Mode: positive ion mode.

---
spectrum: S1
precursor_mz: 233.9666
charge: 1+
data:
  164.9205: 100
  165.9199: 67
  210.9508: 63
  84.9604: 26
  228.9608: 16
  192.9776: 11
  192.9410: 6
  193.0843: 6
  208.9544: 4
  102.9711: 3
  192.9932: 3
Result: Likely inorganic or metal-containing ion. Estimated probability 0.80. Eluted at 34 s.

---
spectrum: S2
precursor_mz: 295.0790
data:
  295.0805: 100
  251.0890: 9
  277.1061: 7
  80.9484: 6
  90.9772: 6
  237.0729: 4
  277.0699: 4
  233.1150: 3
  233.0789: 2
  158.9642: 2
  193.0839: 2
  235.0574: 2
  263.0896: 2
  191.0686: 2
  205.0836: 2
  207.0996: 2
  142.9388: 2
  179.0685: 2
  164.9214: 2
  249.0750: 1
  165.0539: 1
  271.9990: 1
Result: Likely formula C12H16O7 ([M+Na]+, ion C12H16NaO7+). Eluted at 44 s.

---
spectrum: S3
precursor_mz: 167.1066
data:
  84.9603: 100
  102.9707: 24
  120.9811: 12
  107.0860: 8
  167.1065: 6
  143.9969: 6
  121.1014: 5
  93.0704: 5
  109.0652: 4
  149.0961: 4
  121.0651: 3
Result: Likely formula C10H14O2 ([M+H]+, ion C10H15O2+). Much of the strong signal is not assigned to this ion. Eluted at 32 s.

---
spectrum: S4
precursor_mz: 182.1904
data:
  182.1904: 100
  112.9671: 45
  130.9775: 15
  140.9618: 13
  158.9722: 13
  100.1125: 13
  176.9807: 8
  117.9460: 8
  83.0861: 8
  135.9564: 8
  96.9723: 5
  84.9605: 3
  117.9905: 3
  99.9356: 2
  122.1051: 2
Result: Best ion formula, uncertain: C12H24N+. The call may need more than this one scan. Eluted at 33 s.

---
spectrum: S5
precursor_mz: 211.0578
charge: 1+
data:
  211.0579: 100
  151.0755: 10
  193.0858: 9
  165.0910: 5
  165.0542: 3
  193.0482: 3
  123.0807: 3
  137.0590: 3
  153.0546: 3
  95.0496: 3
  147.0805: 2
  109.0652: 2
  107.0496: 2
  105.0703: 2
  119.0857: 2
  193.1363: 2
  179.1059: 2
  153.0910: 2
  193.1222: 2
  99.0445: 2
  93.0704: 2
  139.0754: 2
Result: Precursor loses H2O to 193.0482. Low-mass fragments fit 109.0652 C7H9O+, 99.0445 C5H7O2+, 95.0496 C6H7O+. No formula scored well. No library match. Eluted at 40 s.

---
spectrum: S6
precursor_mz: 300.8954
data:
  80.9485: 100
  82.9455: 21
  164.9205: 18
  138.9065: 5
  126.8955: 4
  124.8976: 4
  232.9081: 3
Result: Likely inorganic or metal-containing ion. Estimated probability 0.80. Eluted at 36 s.

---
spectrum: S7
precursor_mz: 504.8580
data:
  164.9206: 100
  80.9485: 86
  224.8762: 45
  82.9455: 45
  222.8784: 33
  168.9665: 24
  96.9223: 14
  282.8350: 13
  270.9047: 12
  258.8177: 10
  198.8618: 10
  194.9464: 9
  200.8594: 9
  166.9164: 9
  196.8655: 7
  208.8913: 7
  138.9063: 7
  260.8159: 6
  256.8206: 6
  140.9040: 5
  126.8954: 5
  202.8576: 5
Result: Likely inorganic or metal-containing ion. Estimated probability 0.80. Eluted at 36 s.

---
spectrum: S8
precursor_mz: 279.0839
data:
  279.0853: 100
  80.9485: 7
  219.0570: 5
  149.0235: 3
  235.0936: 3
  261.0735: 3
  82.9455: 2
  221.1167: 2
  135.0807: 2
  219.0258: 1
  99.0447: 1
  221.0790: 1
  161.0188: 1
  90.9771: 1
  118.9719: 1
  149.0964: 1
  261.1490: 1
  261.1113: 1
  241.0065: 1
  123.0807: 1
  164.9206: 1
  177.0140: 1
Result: Ion formula C12H16NaO6+; adduct and structure open. Another ion of the same compound would help confirm this. Eluted at 43 s.

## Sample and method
Species named by the depositors: Lingulodinium
Acquired on: Q Exactive
Preparation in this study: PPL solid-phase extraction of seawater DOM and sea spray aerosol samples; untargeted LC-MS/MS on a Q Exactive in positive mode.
Material: sea spray aerosol (PPL extracted)
Setting: coastal pier, red tide bloom
Method: positive mode
Study: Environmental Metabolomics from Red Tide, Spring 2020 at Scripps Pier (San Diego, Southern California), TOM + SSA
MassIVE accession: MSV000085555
